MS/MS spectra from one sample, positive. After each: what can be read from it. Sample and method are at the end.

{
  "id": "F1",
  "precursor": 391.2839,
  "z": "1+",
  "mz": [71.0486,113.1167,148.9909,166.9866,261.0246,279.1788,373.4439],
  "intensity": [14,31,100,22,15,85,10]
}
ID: Tentative composition C24H39O4+. This scan alone may not settle the call. Much of the strong signal is not assigned to this ion. Retention 49.3 min.

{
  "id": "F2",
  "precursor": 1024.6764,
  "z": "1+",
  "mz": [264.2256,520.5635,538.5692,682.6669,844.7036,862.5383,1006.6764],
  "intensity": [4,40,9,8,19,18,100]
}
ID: Tentative composition C52H98NO18+. Retention 49.2 min.

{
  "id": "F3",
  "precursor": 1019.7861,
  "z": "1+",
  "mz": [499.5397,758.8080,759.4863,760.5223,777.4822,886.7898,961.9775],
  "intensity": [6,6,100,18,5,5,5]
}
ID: Tentative composition C59H107N2O11+. This ion alone may not settle the call. Much of the strong signal is not assigned to this ion. Retention 49.5 min.

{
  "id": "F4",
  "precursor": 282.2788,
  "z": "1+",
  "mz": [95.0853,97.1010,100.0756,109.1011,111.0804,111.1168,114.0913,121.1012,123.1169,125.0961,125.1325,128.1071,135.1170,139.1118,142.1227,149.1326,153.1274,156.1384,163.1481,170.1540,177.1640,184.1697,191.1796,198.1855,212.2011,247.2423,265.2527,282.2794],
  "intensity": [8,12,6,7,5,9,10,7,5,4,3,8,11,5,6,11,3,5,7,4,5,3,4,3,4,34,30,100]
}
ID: Tentatively the lipid FA 18:1 amide (C18H35NO, [M+H]+). (p = 0.61). Retention 48.7 min.
Assigned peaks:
- 95.0853: C7H11+
- 97.1010: C7H13+
- 100.0756: C5H10NO+
- 109.1011: C8H13+
- 111.0804: C7H11O+
- 111.1168: C8H15+
- 114.0913: C6H12NO+
- 121.1012: C9H13+
- 123.1169: C9H15+
- 125.0961: C8H13O+
- 125.1325: C9H17+
- 128.1071: C7H14NO+
- 135.1170: C10H15+
- 139.1118: C9H15O+
- 142.1227: C8H16NO+
- 149.1326: C11H17+
- 153.1274: C10H17O+
- 156.1384: C9H18NO+
- 170.1540: C10H20NO+
- 184.1697: C11H22NO+ loss of C7H14
- 198.1855: C12H24NO+ loss of C6H12
- 212.2011: C13H26NO+ loss of C5H10
- 247.2423: C18H31+ loss of H2O + NH3
- 265.2527: C18H33O+ loss of NH3
- 282.2794: C18H36NO+ precursor

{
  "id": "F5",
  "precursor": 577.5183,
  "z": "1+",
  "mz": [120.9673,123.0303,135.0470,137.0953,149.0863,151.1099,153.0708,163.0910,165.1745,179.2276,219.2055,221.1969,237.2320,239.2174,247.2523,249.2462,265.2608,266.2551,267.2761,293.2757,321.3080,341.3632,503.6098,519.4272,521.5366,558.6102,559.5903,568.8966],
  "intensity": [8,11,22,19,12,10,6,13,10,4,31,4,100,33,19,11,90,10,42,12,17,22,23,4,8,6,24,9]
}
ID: Composition C37H69O4+; not identified further. This scan alone may not settle the call. Retention 49.4 min.

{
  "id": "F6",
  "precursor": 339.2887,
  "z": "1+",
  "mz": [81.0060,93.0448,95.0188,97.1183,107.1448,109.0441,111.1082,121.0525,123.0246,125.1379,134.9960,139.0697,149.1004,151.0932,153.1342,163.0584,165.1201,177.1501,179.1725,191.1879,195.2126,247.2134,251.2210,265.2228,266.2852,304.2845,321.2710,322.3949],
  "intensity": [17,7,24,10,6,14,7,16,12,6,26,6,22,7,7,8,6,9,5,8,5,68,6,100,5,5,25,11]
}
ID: Composition C21H39O3+; not identified further. This scan alone may not settle the call. Much of the strong signal is not assigned to this ion. Retention 48.9 min.

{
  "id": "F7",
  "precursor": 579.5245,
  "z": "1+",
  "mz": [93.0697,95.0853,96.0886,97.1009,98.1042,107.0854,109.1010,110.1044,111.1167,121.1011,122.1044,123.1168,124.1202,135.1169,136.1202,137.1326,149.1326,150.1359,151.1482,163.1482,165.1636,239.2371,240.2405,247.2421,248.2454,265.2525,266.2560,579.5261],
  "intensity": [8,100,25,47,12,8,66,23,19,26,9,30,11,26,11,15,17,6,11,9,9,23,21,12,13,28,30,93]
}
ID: Low-mass fragments fit 165.1636 C12H21+, 163.1482 C12H19+, 151.1482 C11H19+, 149.1326 C11H17+, 137.1326 C10H17+, 135.1169 C10H15+, 123.1168 C9H15+, 121.1011 C9H13+, 111.1167 C8H15+, 109.1010 C8H13+, 107.0854 C8H11+, 97.1009 C7H13+, 95.0853 C7H11+, 93.0697 C7H9+. Ranked ion formulas (unconfirmed): C39H67N2O+, score 0.10. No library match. Retention 48.5 min.

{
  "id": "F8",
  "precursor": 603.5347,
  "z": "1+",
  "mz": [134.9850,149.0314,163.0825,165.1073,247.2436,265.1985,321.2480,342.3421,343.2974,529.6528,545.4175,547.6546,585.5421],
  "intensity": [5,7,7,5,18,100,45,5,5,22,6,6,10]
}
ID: Tentative composition C39H71O4+. Retention 49.0 min.

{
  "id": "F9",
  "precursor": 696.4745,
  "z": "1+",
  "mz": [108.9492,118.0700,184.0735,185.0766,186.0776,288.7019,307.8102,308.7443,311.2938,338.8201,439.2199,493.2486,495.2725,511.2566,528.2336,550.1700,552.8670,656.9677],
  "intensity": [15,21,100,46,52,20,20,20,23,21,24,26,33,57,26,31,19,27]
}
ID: Tentative composition C42H67NO5P+. This scan alone may not settle the call. Much of the strong signal is not assigned to this ion. Retention 48.9 min.

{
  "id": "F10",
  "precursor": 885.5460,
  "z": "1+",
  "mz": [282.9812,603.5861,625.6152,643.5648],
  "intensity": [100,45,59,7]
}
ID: Ion C45H83NaO13P+, likely [M+Na]+ of C45H83O13P; structure open. Likely class: Glycerophospholipids. This scan alone may not settle the call. (p = 0.91). Retention 49.5 min.
Assigned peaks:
- 282.9812: C5H9NaO10P+
- 625.6152: C40H81O4+

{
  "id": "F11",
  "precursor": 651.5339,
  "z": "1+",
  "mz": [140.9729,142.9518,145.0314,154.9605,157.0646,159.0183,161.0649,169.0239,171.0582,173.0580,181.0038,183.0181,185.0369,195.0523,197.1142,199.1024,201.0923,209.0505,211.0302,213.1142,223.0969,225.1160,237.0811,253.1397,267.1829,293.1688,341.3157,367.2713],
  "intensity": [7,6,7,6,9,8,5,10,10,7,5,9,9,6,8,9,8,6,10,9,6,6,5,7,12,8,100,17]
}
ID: Composition C43H71O4+; not identified further. This scan alone may not settle the call. Much of the strong signal is not assigned to this ion. Retention 49.1 min.

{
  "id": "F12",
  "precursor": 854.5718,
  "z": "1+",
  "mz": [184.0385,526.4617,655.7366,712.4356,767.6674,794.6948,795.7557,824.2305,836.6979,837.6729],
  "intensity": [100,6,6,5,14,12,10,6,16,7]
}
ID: Tentative composition C43H85NO13P+. This scan alone may not settle the call. (p = 0.72). Retention 49.4 min.
Assigned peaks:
- 184.0385: C11H6NO2+

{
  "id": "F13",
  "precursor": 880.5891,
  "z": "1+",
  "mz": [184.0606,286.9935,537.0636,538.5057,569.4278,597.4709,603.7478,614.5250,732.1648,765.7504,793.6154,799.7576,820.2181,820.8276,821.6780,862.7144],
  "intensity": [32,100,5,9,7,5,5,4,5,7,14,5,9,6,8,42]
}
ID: Tentative composition C45H87NO13P+. Retention 49.3 min.

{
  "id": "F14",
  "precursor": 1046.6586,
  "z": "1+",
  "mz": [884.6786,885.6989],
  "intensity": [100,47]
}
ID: Tentative composition C52H97NNaO18+. This ion alone may not settle the call. (p = 0.89). Retention 49.3 min.

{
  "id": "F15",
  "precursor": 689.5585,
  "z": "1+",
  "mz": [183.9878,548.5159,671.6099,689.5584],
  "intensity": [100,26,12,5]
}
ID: Tentative composition C38H78N2O6P+. Retention 49.0 min.

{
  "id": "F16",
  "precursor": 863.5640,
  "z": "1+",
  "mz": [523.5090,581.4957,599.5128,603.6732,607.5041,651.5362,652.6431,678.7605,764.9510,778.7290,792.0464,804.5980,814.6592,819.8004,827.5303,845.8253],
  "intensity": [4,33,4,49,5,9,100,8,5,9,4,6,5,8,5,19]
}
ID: Tentative composition C45H84O13P+. This scan alone may not settle the call. Much of the strong signal is not assigned to this ion. Retention 49.5 min.

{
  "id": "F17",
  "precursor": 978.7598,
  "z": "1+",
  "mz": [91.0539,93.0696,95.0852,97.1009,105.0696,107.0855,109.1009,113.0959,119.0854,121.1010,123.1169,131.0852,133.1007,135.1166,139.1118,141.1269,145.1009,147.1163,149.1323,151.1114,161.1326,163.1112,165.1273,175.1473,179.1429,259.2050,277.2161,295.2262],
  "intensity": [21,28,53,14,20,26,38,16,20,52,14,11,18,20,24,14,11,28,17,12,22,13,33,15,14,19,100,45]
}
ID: Ion C57H104NO11+, likely [M+NH4]+ of C57H100O11; structure open. (p = 0.76). Retention 49.4 min.
Assigned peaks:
- 91.0539: C7H7+
- 93.0696: C7H9+
- 95.0852: C7H11+
- 97.1009: C7H13+
- 105.0696: C8H9+
- 107.0855: C8H11+
- 109.1009: C8H13+
- 113.0959: C7H13O+
- 119.0854: C9H11+
- 121.1010: C9H13+
- 123.1169: C9H15+
- 131.0852: C10H11+
- 133.1007: C10H13+
- 135.1166: C10H15+
- 139.1118: C9H15O+
- 141.1269: C9H17O+
- 145.1009: C11H13+
- 147.1163: C11H15+
- 149.1323: C11H17+
- 151.1114: C10H15O+
- 161.1326: C12H17+
- 163.1112: C11H15O+
- 165.1273: C11H17O+
- 175.1473: C13H19+
- 179.1429: C12H19O+
- 259.2050: C18H27O+
- 277.2161: C18H29O2+
- 295.2262: C18H31O3+

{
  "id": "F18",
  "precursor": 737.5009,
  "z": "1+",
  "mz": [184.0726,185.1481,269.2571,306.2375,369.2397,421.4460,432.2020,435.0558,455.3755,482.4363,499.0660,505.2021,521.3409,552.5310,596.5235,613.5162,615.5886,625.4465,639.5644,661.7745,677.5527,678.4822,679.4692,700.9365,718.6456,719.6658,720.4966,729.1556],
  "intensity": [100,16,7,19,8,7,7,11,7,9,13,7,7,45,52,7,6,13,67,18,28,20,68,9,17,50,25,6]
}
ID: Tentative composition C44H70N2O5P+. This ion alone may not settle the call. Retention 48.8 min.

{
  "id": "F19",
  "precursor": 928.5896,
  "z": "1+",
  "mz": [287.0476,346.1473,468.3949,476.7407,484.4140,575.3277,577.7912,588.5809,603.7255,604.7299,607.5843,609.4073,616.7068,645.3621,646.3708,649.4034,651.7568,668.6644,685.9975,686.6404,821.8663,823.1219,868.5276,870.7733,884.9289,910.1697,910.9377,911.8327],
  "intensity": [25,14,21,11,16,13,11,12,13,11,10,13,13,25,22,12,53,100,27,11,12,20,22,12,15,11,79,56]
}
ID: Tentative composition C49H87NO13P+. Retention 49.1 min.

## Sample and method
Sample origin: Homo sapiens
Instrument: LTQ Orbitrap Velos
Treatment: MERS-CoV delta4b mutant infection
Method: lipidomics, positive mode
Material: Calu-3 2B4 cells
Time: 7 hours
Project: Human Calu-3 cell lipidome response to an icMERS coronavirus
